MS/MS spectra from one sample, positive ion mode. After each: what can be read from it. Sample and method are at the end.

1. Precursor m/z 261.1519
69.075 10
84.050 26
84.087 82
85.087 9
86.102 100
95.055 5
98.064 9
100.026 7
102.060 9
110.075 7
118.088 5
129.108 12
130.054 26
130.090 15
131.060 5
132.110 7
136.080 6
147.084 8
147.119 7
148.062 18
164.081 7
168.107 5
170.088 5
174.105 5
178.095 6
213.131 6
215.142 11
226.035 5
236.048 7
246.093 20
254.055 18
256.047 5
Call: Mass differences fit C5H8O4 to 129.108. Small ions: 147.119 C11H15+. No formula scored well. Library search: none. Eluted at 42 s.

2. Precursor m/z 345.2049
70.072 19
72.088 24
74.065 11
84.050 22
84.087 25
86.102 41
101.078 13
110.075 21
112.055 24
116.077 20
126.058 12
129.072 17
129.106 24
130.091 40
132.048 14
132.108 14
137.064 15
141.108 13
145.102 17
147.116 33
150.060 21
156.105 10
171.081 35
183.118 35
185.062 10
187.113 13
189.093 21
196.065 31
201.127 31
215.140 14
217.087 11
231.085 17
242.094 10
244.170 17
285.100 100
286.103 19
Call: No formula scored well. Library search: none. Eluted at 157 s.

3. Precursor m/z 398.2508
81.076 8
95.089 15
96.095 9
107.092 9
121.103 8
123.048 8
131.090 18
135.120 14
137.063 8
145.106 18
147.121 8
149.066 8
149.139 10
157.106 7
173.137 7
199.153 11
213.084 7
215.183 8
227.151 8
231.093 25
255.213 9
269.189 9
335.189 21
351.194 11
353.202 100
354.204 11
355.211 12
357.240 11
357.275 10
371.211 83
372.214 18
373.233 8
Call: Small ions: 149.139 C5H17N4O+, 121.103 C9H13+. No formula scored well. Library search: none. Eluted at 350 s.

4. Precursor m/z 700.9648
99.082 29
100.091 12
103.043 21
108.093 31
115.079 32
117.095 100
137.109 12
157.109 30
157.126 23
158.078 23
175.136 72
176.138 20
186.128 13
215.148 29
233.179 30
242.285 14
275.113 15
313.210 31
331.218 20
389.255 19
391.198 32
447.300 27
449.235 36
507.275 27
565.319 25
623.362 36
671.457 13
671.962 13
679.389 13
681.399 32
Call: Small ions: 137.109 C8H13N2+, 99.082 C6H11O+. No formula scored well. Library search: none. Eluted at 480 s.

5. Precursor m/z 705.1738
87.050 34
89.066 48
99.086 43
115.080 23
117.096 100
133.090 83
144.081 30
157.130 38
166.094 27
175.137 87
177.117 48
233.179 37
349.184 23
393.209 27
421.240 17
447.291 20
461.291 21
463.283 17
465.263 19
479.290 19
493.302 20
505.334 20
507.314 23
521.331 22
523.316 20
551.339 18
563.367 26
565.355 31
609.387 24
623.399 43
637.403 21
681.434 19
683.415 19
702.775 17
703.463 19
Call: Formula candidates: C27H31F2N4O16+ (59% of fragment height). The first would be C27H30F2N4O16 as [M+H]+. Under C27H31F2N4O16+: assigned ions: 177.117 C6H14FN4O+, 144.081 C10H10N+, 133.090 C4H10FN4+. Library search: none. Eluted at 545 s.

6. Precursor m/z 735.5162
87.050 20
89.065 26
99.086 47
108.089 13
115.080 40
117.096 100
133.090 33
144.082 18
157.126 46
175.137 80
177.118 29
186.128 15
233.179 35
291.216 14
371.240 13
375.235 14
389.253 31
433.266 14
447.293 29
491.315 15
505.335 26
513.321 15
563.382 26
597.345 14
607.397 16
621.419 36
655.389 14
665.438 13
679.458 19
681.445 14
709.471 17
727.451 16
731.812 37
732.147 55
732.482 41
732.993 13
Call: Mass differences fit C4H8 to 679.458. Small ions: 144.082 C10H10N+. No formula scored well. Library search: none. Eluted at 581 s.

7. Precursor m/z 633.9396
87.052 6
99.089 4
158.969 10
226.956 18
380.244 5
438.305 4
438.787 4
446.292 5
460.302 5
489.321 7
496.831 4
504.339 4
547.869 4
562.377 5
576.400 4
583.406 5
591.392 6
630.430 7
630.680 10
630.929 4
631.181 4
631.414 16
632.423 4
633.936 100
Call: Likely inorganic or metal-containing ion. This scan alone may not settle the call. Eluted at 709 s.

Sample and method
Instrument: impact
Preparation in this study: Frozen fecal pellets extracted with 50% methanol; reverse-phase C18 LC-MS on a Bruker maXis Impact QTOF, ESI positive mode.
Sample: run type: pooled QC; method: LC-MS C18 positive ESI, maXis Impact
